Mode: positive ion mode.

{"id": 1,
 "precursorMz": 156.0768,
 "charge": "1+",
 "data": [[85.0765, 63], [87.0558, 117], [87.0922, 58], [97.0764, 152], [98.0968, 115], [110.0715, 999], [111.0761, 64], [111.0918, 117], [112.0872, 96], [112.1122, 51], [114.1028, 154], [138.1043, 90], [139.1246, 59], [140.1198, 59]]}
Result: Tentatively histidine, NC(Cc1c[nH]cn1)C(=O)O (C6H9N3O2, [M+H]+). Eluted at 428 s.
Candidates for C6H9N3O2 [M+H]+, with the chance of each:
0.54 histidine, NC(Cc1c[nH]cn1)C(=O)O
0.46 something else

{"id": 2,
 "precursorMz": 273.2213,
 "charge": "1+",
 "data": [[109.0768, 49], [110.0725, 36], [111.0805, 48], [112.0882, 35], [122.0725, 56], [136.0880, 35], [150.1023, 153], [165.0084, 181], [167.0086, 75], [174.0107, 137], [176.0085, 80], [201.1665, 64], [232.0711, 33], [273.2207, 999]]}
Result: Best ion formula, uncertain: C19H29O+. A better scan would help confirm this. Eluted at 426 s.

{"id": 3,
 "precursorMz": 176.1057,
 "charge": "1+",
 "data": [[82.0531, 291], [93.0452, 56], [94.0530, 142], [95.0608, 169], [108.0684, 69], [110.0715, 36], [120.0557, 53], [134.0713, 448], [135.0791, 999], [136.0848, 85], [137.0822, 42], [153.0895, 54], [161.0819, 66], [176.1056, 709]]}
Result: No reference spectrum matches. No confident formula. Fragments with one fitting formula: 134.0713 C7H8N3+, 120.0557 C6H6N3+. Eluted at 424 s.

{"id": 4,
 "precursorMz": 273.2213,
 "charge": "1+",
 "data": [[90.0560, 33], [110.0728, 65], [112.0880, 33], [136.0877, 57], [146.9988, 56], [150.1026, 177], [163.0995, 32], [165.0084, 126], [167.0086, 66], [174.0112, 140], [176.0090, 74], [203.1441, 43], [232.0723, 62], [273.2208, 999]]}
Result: Best ion formula, uncertain: C19H29O+. A better scan would help confirm this. Eluted at 433 s.

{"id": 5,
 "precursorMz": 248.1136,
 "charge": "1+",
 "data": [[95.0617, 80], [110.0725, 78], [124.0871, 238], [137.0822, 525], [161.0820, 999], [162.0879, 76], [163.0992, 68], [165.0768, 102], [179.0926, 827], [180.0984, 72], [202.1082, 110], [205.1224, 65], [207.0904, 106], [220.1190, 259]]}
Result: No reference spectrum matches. Formula candidates: C11H14N5O2+ (score 0.11, explains 71%). Precursor loses CO to 220.1190, CH2O2 to 202.1082. Fragments with one fitting formula: 124.0871 C6H10N3+. Eluted at 433 s.

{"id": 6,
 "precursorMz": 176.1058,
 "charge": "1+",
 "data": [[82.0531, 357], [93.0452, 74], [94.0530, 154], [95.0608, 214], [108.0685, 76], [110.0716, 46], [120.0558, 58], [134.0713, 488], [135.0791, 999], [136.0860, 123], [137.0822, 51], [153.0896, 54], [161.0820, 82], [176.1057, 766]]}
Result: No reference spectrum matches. No confident formula. Fragments with one fitting formula: 134.0713 C7H8N3+, 120.0558 C6H6N3+. Eluted at 436 s.

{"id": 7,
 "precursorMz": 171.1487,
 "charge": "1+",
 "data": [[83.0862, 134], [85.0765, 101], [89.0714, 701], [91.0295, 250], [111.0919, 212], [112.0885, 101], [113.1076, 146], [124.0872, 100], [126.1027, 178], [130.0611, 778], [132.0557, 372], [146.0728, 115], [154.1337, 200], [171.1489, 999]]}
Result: Best ion formula, uncertain: C9H19N2O+. A better scan would help confirm this. Eluted at 431 s.

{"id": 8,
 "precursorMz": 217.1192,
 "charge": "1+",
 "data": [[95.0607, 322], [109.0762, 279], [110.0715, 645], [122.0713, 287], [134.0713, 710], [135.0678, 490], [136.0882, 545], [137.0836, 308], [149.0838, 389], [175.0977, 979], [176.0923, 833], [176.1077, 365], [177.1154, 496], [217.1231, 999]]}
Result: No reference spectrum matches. No confident formula. Fragments with one fitting formula: 134.0713 C7H8N3+, 122.0713 C6H8N3+, 110.0715 C5H8N3+, 109.0762 C6H9N2+, 95.0607 C5H7N2+. Eluted at 426 s.

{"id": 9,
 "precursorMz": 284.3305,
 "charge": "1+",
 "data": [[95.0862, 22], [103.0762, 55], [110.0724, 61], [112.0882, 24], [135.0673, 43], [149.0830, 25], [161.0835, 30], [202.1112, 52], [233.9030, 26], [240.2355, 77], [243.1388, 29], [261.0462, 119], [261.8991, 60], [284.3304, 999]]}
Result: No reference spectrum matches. No confident formula. Eluted at 427 s.

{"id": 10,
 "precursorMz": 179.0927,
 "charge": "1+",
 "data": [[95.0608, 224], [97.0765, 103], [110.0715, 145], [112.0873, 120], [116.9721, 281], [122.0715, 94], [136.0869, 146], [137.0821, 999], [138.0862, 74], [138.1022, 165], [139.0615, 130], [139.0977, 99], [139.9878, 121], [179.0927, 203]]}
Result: Likely formula C8H10N4O ([M+H]+, ion C8H11N4O+). Eluted at 435 s.

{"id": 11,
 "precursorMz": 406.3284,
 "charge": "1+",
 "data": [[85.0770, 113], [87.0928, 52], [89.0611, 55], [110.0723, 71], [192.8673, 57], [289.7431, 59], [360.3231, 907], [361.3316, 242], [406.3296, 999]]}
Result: Best ion formula, uncertain: C23H45NNaO3+. A better scan would help confirm this. Eluted at 434 s.
Candidates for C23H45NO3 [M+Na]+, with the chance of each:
0.11 Serinolamide A, CCCCCCCCCCCCCC=CCCC(=O)N(C)C(CO)COC
0.03 11-(dodecanoylamino)undecanoic acid, CCCCCCCCCCCC(=O)NCCCCCCCCCCC(=O)O
0.86 something else

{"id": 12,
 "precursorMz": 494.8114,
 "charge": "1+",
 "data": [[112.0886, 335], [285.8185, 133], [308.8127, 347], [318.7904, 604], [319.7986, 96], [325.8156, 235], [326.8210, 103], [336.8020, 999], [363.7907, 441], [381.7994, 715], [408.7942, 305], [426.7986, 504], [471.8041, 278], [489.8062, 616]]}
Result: Likely inorganic or metal-containing ion. Eluted at 428 s.

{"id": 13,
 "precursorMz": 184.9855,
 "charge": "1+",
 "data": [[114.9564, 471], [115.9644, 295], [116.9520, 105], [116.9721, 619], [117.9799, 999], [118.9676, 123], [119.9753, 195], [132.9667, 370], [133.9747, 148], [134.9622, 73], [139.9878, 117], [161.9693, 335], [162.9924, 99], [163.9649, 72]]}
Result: Likely inorganic or metal-containing ion. Eluted at 422 s.

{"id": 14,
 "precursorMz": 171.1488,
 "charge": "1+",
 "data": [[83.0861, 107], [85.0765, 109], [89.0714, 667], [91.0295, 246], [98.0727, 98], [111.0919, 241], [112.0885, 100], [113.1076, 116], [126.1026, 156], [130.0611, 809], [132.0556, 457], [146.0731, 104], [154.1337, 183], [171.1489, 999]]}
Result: Best ion formula, uncertain: C9H19N2O+. A better scan would help confirm this. Eluted at 424 s.

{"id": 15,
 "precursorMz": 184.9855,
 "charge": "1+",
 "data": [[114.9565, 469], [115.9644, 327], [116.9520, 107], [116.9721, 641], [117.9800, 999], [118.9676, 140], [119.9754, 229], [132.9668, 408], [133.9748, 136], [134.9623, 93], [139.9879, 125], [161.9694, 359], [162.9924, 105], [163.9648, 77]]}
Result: Likely inorganic or metal-containing ion. Eluted at 434 s.

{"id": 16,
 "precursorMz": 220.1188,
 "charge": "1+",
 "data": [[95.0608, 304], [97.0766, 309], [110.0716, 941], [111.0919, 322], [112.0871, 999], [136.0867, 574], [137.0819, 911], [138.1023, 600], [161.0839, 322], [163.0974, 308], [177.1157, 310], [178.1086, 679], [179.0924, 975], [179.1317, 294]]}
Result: Best ion formula, uncertain: C10H14N5O+. Eluted at 428 s.

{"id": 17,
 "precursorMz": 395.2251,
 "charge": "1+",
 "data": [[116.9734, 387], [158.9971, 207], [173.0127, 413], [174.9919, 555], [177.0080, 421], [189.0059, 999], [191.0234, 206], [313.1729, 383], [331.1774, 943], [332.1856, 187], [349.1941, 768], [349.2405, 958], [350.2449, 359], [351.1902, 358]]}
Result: Probably not a sample metabolite as such: calcium adduct ion, CaC16H39N2O4S+. Eluted at 424 s.

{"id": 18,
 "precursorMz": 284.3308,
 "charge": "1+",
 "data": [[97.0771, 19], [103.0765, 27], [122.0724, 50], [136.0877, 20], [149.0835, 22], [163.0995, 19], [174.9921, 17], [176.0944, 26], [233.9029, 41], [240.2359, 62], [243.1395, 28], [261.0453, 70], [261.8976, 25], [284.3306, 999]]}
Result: Composition C19H42N+; not identified further. A better scan would help confirm this. Eluted at 437 s.

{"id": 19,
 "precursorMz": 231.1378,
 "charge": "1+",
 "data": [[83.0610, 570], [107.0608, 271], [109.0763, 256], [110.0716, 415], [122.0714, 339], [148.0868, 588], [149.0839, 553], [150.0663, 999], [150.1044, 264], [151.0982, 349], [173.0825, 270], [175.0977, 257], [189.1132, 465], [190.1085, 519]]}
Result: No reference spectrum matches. No confident formula. Fragments with one fitting formula: 110.0716 C5H8N3+, 109.0763 C6H9N2+, 83.0610 C4H7N2+. Eluted at 437 s.

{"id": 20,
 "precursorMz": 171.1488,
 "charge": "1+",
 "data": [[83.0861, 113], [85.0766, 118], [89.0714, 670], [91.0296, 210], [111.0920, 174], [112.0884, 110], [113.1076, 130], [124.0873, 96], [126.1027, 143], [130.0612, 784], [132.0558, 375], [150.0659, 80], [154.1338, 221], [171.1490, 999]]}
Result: Best ion formula, uncertain: C9H19N2O+. A better scan would help confirm this. Eluted at 437 s.

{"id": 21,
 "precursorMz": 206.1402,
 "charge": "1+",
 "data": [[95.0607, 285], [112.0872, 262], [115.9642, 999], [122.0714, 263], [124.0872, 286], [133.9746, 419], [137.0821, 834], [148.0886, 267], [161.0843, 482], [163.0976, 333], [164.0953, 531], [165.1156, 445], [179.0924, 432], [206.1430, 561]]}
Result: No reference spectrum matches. No confident formula. Fragments with one fitting formula: 124.0872 C6H10N3+, 122.0714 C6H8N3+, 112.0872 C5H10N3+, 95.0607 C5H7N2+. Eluted at 425 s.

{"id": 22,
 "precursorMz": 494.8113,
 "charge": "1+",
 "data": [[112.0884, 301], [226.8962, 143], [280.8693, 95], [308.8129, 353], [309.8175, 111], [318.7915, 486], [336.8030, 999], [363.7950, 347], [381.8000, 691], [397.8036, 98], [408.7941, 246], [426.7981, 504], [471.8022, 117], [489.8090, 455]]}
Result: Likely inorganic or metal-containing ion. Eluted at 433 s.

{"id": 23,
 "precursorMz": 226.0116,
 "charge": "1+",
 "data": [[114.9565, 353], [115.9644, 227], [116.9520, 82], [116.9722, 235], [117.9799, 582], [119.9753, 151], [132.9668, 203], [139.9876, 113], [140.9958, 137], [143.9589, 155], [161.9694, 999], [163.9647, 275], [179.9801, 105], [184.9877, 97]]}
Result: Likely inorganic or metal-containing ion. Eluted at 432 s.

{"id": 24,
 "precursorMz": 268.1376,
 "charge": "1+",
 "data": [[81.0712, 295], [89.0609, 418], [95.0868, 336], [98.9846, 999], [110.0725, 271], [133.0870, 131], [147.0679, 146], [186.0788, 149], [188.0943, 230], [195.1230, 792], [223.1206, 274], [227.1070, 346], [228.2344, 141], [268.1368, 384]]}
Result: Best ion formula, uncertain: C10H22NO7+. The call may need more than this one scan. Eluted at 423 s.

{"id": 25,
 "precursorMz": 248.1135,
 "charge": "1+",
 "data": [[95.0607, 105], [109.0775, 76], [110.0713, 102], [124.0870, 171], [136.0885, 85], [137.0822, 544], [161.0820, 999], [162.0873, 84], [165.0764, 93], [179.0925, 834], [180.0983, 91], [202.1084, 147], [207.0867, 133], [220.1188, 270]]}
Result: Best ion formula, uncertain: C11H14N5O2+. Eluted at 427 s.

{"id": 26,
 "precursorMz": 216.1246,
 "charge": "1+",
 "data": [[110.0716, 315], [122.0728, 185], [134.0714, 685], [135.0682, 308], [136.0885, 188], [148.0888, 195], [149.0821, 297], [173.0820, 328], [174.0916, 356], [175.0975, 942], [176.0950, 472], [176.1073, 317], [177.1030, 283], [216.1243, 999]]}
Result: Composition C11H14N5+; not identified further. A better scan would help confirm this. Eluted at 429 s.

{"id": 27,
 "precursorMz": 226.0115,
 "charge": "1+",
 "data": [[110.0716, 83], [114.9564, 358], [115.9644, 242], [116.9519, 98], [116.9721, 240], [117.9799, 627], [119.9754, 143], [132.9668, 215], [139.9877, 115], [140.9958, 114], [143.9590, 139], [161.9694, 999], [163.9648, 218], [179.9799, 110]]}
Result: Likely inorganic or metal-containing ion. Eluted at 427 s.

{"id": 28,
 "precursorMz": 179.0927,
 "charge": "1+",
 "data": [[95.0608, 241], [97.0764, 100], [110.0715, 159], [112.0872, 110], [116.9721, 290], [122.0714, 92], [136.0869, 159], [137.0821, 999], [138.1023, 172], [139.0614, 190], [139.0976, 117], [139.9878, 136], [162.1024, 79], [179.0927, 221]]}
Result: Likely formula C8H10N4O ([M+H]+, ion C8H11N4O+). Eluted at 423 s.

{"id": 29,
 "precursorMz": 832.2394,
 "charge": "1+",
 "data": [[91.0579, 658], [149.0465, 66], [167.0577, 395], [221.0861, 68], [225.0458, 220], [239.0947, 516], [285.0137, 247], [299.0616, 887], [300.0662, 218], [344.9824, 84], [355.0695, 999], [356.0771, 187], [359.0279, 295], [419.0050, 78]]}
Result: Likely siloxane background ion. Eluted at 422 s.

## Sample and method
Listed for the study as a whole: Homo sapiens, environmental samples
Mass spectrometer: Orbitrap (Q-Exactive)
Study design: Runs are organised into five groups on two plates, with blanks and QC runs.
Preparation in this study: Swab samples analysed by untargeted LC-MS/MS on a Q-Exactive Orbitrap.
Run details: material: swab
MassIVE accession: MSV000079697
